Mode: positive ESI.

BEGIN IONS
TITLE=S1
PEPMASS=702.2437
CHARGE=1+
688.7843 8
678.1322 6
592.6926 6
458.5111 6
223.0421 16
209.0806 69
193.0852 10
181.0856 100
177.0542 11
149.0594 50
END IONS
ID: Formula candidates: C25H45NNaO20+ (score 0.67, explains 78%). The first would be C25H45NO20 as [M+Na]+. Assuming C25H45NNaO20+: fragments: 223.0421 C5H12NaO8+, 209.0806 C11H13O4+, 193.0852 C11H13O3+, 181.0856 C10H13O3+, 177.0542 C10H9O3+, 149.0594 C9H9O2+. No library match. tR 462 s.

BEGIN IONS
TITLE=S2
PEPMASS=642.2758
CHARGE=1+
369.1345 3
224.1131 13
209.1045 2
209.0810 100 C11H13O4+
209.0577 3
206.1025 4 C8H16NO5+
191.0704 4 C11H11O3+
188.0915 3
181.0861 44 C10H13O3+
177.0547 52 C10H9O3+
163.0389 2
153.0910 17 C9H13O2+
149.0598 44 C9H9O2+
125.0597 6 C7H9O2+
121.0647 9 C8H9O+
106.0413 4
93.0334 8 C6H5O+
END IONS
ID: Ion C30H44NO14+, likely [M+NH4]+ of C30H40O14; structure open. (p = 0.90). tR 491 s.

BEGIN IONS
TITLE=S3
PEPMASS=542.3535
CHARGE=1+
542.3544 18 C25H52NO11+ (precursor)
530.6442 3
524.3411 4
404.2983 2
380.3005 100
362.2899 85 C19H40NO5+
344.2792 69 C19H38NO4+
326.2690 33
308.2585 6
290.2431 4
216.2201 3
104.0704 4 C4H10NO2+
85.0281 3
END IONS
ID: Ion C25H52NO11+, likely [M+H]+ of C25H51NO11; structure open. (p = 0.93). tR 489 s.

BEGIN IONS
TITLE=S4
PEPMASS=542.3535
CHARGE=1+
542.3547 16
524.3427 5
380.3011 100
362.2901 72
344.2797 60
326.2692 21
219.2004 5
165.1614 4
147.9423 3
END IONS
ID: The ion is C25H52NO11+. tR 486 s.

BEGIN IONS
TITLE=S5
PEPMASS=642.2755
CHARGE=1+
210.0890 4
209.1042 2
209.0808 100 C11H13O4+
209.0573 3
193.0860 14 C11H13O3+
191.0700 6 C11H11O3+
182.0931 3
181.0858 95 C10H13O3+
177.0544 15 C10H9O3+
167.0699 2
163.0377 3
149.0596 46 C9H9O2+
145.0492 4 C6H9O4+
127.0385 3
121.0649 6 C8H9O+
85.0282 8 C4H5O2+
END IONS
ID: Ion C30H44NO14+, likely [M+NH4]+ of C30H40O14; structure open. (p = 0.87). tR 480 s.

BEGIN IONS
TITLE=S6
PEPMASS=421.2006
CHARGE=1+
421.2019 16 C18H33N2O7S+ (precursor)
343.3406 5
320.1171 8
303.0898 12
292.1573 11 C13H26NO4S+
274.1109 18
218.0854 7
199.0960 100 C10H15O4+
190.0901 6
176.0736 46 C7H14NO2S+
172.0783 9 C8H14NOS+
171.0291 5 C7H7O5+
159.0468 10 C7H11O2S+
144.1016 15 C7H14NO2+
130.0858 11 C6H12NO2+
130.0684 6 C6H12NS+
130.0493 14 C5H8NO3+
128.0731 5
115.0749 11 C6H11O2+
97.0644 28 C6H9O+
85.0280 99 C4H5O2+
END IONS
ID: Ion C18H33N2O7S+, likely [M+H]+ of C18H32N2O7S; structure open. Likely class: Carboxylic acids and derivatives. (p = 0.88). tR 481 s.
Candidates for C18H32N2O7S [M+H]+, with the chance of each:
  CCCC(CC(=O)OC(CC(=O)[O-])C[N+](C)(C)C)SCC(NC(C)=O)C(=O)O (in silico) 0.18
  none of these 0.82

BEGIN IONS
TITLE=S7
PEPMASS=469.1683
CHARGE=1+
469.1678 93 C20H30NaO11+ (precursor)
439.1566 14 C19H28NaO10+
438.1506 25
275.0892 15
259.0791 20
232.0705 100 C11H13NaO4+•
219.0859 6 C9H15O6+
201.0368 9 C6H10NaO6+
193.0970 5
185.0403 11
154.0891 5
114.1305 5
113.0211 7 C3H6NaO3+
112.0126 5
END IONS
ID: [M+Na]+ of C20H30O11; a weak lead is COc1cc(C=CCO)cc(OC)c1OC(CO)COC1OC(CO)C(O)C(O)C1O or something close to it. (p = 0.64). tR 462 s.
Candidates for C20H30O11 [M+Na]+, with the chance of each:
  COc1cc(C=CCO)cc(OC)c1OC(CO)COC1OC(CO)C(O)C(O)C1O 0.64
  none of these 0.36

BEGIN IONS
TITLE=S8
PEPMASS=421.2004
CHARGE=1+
421.2009 10 C18H33N2O7S+ (precursor)
320.1161 6 C13H22NO6S+
303.0900 9
298.2984 4
292.1588 8
274.1111 12
244.1553 5
199.0962 78 C10H15O4+
176.0735 32 C7H14NO2S+
159.0463 6 C7H11O2S+
155.0793 4
144.1014 14 C7H14NO2+
130.0861 6 C6H12NO2+
130.0497 9 C5H8NO3+
115.0844 4
115.0753 9 C6H11O2+
97.0644 22 C6H9O+
85.0280 100 C4H5O2+
END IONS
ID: Ion C18H33N2O7S+, likely [M+H]+ of C18H32N2O7S; structure open. Likely class: Carboxylic acids and derivatives. (p = 0.88). tR 497 s.
Candidates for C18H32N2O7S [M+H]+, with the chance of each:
  CCCC(CC(=O)OC(CC(=O)[O-])C[N+](C)(C)C)SCC(NC(C)=O)C(=O)O (in silico) 0.18
  none of these 0.82

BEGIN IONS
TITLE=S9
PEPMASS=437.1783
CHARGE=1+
437.1804 4 C20H30NaO9+ (precursor)
393.1881 9 C19H30NaO7+
393.1177 2
351.1074 3
209.0265 22 C4H10NaO8+
203.0524 100 C6H12NaO6+
191.1425 13 C13H19O+
173.1322 32 C13H17+
139.0385 4 C7H7O3+
END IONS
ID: Ion C20H30NaO9+, likely [M+Na]+ of C20H30O9; structure open. (p = 0.84). tR 473 s.

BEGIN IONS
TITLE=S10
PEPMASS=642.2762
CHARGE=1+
369.1325 11
209.1042 2
209.0806 100 C11H13O4+
193.0858 17 C11H13O3+
191.0702 7 C11H11O3+
181.0858 59 C10H13O3+
177.0545 61 C10H9O3+
167.0703 6 C9H11O3+
161.0597 4
153.0908 18 C9H13O2+
151.0753 4
149.0596 55 C9H9O2+
125.0594 7 C7H9O2+
121.0646 11 C8H9O+
106.0411 4
93.0333 9 C6H5O+
END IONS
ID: Ion C30H44NO14+, likely [M+NH4]+ of C30H40O14; structure open. (p = 0.88). tR 497 s.

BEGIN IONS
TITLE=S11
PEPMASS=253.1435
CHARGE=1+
217.1218 2
205.1225 12 C13H17O2+
199.1122 8
189.1275 4
187.1120 18 C13H15O+
173.1325 15 C13H17+
171.1169 16 C13H15+
163.1117 100 C11H15O+
163.0761 4
161.1328 4
161.0961 3
159.1166 17 C12H15+
157.1009 13 C12H13+
156.0934 10 C12H12+•
149.0594 4
147.1166 7 C11H15+
147.0799 2
145.1010 54 C11H13+
143.0855 9 C11H11+
142.0775 2
133.1006 3
133.0647 3
131.0853 15 C10H11+
130.0777 4
129.0695 4 C10H9+
121.1012 3
121.0651 3
119.0853 9 C9H11+
117.0696 8 C9H9+
107.0850 3
105.0695 12 C8H9+
95.0854 2
93.0693 3
91.0538 3
83.0488 4
END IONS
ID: Ion C14H21O4+, likely [M+H]+ of C14H20O4; structure open. (p = 0.77). tR 472 s.

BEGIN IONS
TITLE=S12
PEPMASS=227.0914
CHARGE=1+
181.0867 3
181.0494 100 C9H9O4+
171.0650 16 C8H11O4+
169.0280 3
167.0699 8 C9H11O3+
153.0544 4 C8H9O3+
140.0465 40 C7H8O3+•
95.0486 4
END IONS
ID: [M+H]+ of C11H14O5; a weak lead is COc1cc(C(=O)CCO)cc(OC)c1O or something close to it. Likely class: Organooxygen compounds. (p = 0.52). tR 499 s.
Candidates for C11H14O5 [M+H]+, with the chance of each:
  COc1cc(C(=O)CCO)cc(OC)c1O 0.31
  3-hydroxy-1-(3-hydroxy-4,5-dimethoxyphenyl)propan-1-one, COc1cc(C(=O)CCO)cc(O)c1OC 0.04
  none of these 0.65

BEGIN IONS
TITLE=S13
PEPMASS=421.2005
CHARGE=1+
421.1997 16 C18H33N2O7S+ (precursor)
320.1175 5
303.0897 11
299.1762 3
292.1569 7 C13H26NO4S+
291.1033 6 C16H19O3S+
274.1106 18 C12H20NO4S+
271.0965 5
218.0849 3
199.0961 82 C10H15O4+
176.0737 35 C7H14NO2S+
172.0786 4 C8H14NOS+
169.1467 3
159.0467 8 C7H11O2S+
144.1016 13 C7H14NO2+
137.0590 4
130.0857 7 C6H12NO2+
130.0684 4 C6H12NS+
130.0496 11 C5H8NO3+
115.0753 5 C6H11O2+
97.0643 23 C6H9O+
85.0280 100 C4H5O2+
84.0807 3
END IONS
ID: Ion C18H33N2O7S+, likely [M+H]+ of C18H32N2O7S; structure open. Likely class: Carboxylic acids and derivatives. (p = 0.88). tR 477 s.
Candidates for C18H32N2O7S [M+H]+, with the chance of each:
  CCCC(CC(=O)OC(CC(=O)[O-])C[N+](C)(C)C)SCC(NC(C)=O)C(=O)O (in silico) 0.18
  none of these 0.82

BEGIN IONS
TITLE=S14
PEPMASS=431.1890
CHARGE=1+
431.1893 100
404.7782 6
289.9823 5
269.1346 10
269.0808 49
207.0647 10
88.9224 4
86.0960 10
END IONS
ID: Mass differences fit C6H10O5 to 269.1346. By mass alone: 86.0960 C5H12N+. Commonly read as 86.0960 (leucine or isoleucine immonium), though other structures fit. Formula: undetermined. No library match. tR 466 s.

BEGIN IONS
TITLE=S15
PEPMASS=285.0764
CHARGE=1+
285.0754 81 C16H13O5+ (precursor)
270.0858 3
270.0521 100 C15H10O5+•
270.0176 2
242.0568 26 C14H10O4+•
114.0909 2
END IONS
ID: [M+H]+ of C16H12O5; a weak lead is Acacetin, COc1ccc(-c2cc(=O)c3c(O)cc(O)cc3o2)cc1 or something close to it. (p = 0.53). tR 471 s.
Candidates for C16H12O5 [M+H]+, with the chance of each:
  Acacetin, COc1ccc(-c2cc(=O)c3c(O)cc(O)cc3o2)cc1 0.21
  Genkwanin, COc1cc(O)c2c(=O)cc(-c3ccc(O)cc3)oc2c1 0.08
  none of these 0.71

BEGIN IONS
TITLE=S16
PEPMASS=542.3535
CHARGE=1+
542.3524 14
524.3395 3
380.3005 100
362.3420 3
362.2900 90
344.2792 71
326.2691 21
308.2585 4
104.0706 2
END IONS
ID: Ion C25H52NO11+, likely [M+H]+ of C25H51NO11; structure open. tR 482 s.

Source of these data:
Acquired on: Orbitrap Fusion
Sample metadata: run type: pooled QC; method: HSS T3 reversed-phase LC, positive ESI, Orbitrap Fusion
Data set: Sorghum Root Metabolomics
Tags: Sorghum, root, plant
